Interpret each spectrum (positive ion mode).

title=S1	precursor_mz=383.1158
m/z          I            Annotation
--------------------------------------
288.0455     0.036
281.9753     0.036
280.0728     0.177
242.9929     0.038
242.0028     0.038
239.0254     0.039
204.0528     0.109
203.0533     1.000        C6H12NaO6+
199.9916     0.039
195.0225     0.035
191.0345     0.047        C10H7O4+
112.0575     0.035
98.9787      0.033
Result: Best ion formula, uncertain: C12H24NaO12+. Confidence 0.69. RT 0.3 min.

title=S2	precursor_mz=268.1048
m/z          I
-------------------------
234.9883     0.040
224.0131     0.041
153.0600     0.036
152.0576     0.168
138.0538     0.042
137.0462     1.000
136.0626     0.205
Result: Neutral losses: C5H8O4 to 136.0626. RT 0.4 min.

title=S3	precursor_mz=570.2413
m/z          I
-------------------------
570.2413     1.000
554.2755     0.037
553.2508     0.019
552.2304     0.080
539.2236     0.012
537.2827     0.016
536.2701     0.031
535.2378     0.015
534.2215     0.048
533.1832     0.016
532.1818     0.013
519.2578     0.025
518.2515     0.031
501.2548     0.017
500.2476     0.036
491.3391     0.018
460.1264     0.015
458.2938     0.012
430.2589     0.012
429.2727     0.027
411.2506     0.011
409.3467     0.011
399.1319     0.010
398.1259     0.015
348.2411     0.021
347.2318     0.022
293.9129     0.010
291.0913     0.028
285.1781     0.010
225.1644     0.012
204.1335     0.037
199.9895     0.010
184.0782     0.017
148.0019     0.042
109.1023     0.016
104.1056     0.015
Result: Neutral losses: H2O to 552.2304, 2 H2O to 534.2215. RT 3.9 min.

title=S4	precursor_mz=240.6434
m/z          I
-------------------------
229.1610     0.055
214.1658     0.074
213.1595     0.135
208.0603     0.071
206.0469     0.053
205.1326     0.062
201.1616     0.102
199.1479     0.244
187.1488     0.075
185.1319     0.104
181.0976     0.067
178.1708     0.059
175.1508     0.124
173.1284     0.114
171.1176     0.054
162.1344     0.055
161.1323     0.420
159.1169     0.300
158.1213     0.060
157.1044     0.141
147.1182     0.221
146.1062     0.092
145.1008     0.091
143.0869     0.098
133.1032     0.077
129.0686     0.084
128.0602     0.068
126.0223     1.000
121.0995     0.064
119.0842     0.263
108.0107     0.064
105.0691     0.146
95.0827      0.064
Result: Not annotated. RT 4.2 min.

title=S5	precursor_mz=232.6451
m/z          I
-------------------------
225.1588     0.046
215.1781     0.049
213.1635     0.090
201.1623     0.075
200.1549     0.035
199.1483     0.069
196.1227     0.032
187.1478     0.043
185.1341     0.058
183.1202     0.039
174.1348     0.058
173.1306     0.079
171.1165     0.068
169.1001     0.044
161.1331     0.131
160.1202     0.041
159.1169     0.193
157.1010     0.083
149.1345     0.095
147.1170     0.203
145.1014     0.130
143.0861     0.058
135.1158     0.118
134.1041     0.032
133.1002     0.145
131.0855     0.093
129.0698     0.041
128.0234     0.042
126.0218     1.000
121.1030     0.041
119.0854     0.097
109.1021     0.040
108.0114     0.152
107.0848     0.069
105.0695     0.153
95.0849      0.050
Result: No confident match or formula. RT 4.4 min.

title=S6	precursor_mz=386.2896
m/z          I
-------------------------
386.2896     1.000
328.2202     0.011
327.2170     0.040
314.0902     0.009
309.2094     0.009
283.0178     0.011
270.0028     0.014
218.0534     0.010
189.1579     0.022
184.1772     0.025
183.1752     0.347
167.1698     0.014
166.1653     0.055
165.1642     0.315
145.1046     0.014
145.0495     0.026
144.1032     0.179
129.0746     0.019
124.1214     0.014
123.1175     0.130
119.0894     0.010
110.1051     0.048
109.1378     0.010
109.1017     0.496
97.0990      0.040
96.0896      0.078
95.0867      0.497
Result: Low-mass fragments fit 165.1642 C12H21+, 123.1175 C9H15+, 109.1017 C8H13+. RT 4.9 min.

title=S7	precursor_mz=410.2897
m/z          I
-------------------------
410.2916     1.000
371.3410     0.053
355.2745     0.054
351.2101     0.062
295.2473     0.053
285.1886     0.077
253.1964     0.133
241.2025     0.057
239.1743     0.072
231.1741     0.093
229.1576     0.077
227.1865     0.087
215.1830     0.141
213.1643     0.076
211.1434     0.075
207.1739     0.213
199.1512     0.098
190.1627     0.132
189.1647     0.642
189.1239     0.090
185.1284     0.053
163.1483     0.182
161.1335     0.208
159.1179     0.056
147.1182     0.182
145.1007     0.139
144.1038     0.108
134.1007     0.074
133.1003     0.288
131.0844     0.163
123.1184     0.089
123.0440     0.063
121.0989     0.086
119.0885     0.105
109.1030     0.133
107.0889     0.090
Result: Best ion formula, uncertain: C23H40NO5+. RT 5.0 min.

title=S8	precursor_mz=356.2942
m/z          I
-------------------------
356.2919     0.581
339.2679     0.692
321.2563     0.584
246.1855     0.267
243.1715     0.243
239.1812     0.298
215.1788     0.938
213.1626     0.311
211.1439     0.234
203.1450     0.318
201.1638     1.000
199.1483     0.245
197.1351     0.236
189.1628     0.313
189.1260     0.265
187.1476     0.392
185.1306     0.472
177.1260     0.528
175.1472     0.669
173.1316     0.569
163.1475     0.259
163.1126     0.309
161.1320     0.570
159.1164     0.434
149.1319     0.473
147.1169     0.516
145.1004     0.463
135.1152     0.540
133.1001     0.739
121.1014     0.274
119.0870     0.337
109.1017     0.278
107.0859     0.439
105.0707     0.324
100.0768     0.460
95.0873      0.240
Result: Neutral losses: NH3 to 339.2679, H2O + NH3 to 321.2563. Low-mass fragments fit 173.1316 C13H17+, 163.1475 C12H19+, 161.1320 C12H17+, 159.1164 C12H15+, 149.1319 C11H17+, 147.1169 C11H15+, 145.1004 C11H13+, 121.1014 C9H13+, 109.1017 C8H13+, 107.0859 C8H11+. RT 5.0 min.

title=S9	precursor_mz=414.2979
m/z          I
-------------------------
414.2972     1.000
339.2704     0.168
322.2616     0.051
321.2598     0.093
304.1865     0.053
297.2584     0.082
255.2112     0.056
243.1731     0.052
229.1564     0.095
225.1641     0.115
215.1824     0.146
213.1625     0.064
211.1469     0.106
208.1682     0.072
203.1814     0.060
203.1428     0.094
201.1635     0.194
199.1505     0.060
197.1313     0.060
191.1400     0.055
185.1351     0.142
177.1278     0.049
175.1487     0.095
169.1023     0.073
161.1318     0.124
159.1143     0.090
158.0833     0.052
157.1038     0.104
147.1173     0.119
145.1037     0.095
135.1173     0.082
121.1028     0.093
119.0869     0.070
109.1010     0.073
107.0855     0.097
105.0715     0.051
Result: Low-mass fragments fit 161.1318 C12H17+, 147.1173 C11H15+, 135.1173 C10H15+, 109.1010 C8H13+, 107.0855 C8H11+. RT 5.0 min.

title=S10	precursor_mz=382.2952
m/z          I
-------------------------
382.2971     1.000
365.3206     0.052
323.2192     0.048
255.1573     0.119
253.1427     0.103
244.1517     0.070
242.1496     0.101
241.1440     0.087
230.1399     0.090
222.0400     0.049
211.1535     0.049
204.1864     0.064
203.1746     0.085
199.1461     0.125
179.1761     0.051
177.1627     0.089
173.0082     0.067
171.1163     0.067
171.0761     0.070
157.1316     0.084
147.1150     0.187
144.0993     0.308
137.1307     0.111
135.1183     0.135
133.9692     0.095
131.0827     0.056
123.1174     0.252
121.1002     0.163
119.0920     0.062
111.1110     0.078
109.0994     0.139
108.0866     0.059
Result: Best ion formula, uncertain: C22H40NO4+. RT 5.1 min.

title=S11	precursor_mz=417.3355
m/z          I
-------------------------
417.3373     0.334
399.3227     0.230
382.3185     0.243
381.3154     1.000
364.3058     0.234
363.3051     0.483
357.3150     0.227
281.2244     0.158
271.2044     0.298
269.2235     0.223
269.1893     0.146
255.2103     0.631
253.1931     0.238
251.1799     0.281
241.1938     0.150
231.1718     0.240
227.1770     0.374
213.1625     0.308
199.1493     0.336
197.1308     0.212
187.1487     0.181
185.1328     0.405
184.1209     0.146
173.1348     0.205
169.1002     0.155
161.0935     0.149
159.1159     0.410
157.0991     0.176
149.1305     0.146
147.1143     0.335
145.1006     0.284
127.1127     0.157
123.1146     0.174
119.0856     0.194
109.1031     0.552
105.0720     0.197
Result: Neutral losses: 2 H2O to 381.3154, 3 H2O to 363.3051, C2H4O2 to 357.3150. Low-mass fragments fit 145.1006 C11H13+, 119.0856 C9H11+. RT 5.1 min.

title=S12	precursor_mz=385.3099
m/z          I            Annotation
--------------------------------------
385.3089     0.245        C26H41O2+ (precursor)
368.3032     0.166
367.2969     1.000
349.2871     0.567        C26H37+ loss of 2 H2O
313.2544     0.199
307.2385     0.156
295.2433     0.242        C22H31+ loss of C4H10O2
293.2270     0.138
255.2140     0.164
253.1934     0.298
241.1965     0.217
239.1784     0.295        C18H23+
227.1799     0.185        C17H23+
215.1804     0.254        C16H23+
213.1628     0.473        C16H21+
201.1631     0.323        C15H21+
199.1492     0.366
197.1304     0.270
189.1592     0.196
187.1476     0.482        C14H19+
185.1294     0.424
183.1175     0.344        C14H15+
175.1478     0.169        C13H19+
173.1316     0.228        C13H17+
171.1154     0.220
161.1322     0.225        C12H17+
160.1219     0.135
159.1165     0.185        C12H15+
157.1016     0.168        C12H13+
149.1364     0.139
147.1169     0.446        C11H15+
145.1010     0.255        C11H13+
131.0898     0.148
121.1024     0.179
119.0846     0.133        C9H11+
107.0847     0.213        C8H11+
Result: Ion C26H41O2+, likely [M+H-2H2O]+ of C26H44O4; structure open. Class: Steroids and steroid derivatives. Confidence 0.85. RT 5.7 min.
Possible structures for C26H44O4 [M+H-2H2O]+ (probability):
  CCC(=O)CCC(C)C1CCC2C3C(O)CC4CC(O)CCC4(C)C3CC(O)C12C: 46%
  CC(=O)CCC(C)C1CCC2C3C(O)CC4(C)CC(O)CCC4(C)C3CC(O)C12C: 5%
  something else: 49%

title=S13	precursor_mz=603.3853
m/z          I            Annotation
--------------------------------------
603.3828     0.058        C33H56NaO8+ (precursor)
445.3639     0.118        C27H50NaO3+
427.3510     0.058
409.1221     0.057
358.1339     0.055
323.1928     0.055
217.0320     0.162        C6H10NaO7+
210.1016     0.066
200.0261     0.110
199.0209     1.000        C6H8NaO6+
181.0104     0.085        C6H6NaO5+
177.1126     0.081
162.9999     0.083        C6H4NaO4+
107.0852     0.063        C8H11+
101.0021     0.073
Result: Best ion formula, uncertain: C33H56NaO8+. Confidence 0.73. RT 6.6 min.

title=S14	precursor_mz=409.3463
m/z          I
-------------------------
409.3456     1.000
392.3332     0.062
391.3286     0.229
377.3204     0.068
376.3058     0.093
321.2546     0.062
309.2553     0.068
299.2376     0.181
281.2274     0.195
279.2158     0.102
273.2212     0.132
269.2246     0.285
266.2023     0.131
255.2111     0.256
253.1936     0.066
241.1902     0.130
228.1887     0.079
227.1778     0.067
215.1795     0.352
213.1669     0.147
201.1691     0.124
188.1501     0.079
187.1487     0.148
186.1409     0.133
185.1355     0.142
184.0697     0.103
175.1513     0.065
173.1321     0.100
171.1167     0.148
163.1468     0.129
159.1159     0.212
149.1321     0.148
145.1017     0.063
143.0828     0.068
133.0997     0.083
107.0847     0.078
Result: The ion is C29H45O+. RT 7.4 min.

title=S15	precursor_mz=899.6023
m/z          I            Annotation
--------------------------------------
899.6029     0.526        C56H83O9+ (precursor)
682.4381     0.015
681.4327     0.038
413.2690     0.015
375.2357     0.018
261.1819     0.038
220.1769     0.191
219.1743     1.000        C15H23O+
205.1206     0.018
184.0747     0.019
Result: Best ion formula, uncertain: C56H83O9+. Confidence 0.67. RT 8.6 min.
Possible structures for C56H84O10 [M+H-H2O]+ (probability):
  CC(C)(C)c1cc(CCC(=O)OCC(CO)(COC(=O)CCc2cc(C(C)(C)C)c(O)c(C(C)(C)C)c2)COC(=O)CCc2cc(C(C)(C)C)c(O)c(C(C)(C)C)c2)cc(C(C)(C)C)c1O: 32%
  something else: 68%

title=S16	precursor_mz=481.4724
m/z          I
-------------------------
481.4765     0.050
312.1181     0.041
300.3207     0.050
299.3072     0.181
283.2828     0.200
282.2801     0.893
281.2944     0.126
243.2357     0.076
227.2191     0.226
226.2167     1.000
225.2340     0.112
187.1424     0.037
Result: Formula candidates: C30H61N2O2+ (47% of fragment height). The first would be C30H60N2O2 as [M+H]+. If C30H61N2O2+: peaks explained: 282.2801 C18H36NO+, 281.2944 C18H37N2+, 226.2167 C14H28NO+. RT 8.7 min.

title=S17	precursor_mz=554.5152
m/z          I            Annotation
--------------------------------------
552.6258     0.055
551.6378     0.172
534.5119     0.041
384.3214     0.032
300.2898     0.034
299.3279     0.032
283.2808     0.063
282.2781     0.375        C18H36NO+
280.2672     0.044
265.2714     0.229
264.2693     1.000        C18H34N+
253.2715     0.079
252.2693     0.194        C17H34N+
225.0453     0.040
211.2077     0.043
135.1156     0.031
96.0828      0.071
Result: Tentatively the lipid Cer 34:1;O3 (C34H67NO4, [M+H]+). Confidence 0.53. RT 9.0 min.

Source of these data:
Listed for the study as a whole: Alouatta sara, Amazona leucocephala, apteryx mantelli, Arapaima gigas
Acquired on: maXis
This injection: extract: methanol, 6x diluted; method: Kinetex Polar C18, qTOF maXis, positive mode
Study: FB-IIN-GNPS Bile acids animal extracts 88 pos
Keywords: bile acids, animal extract
Accession: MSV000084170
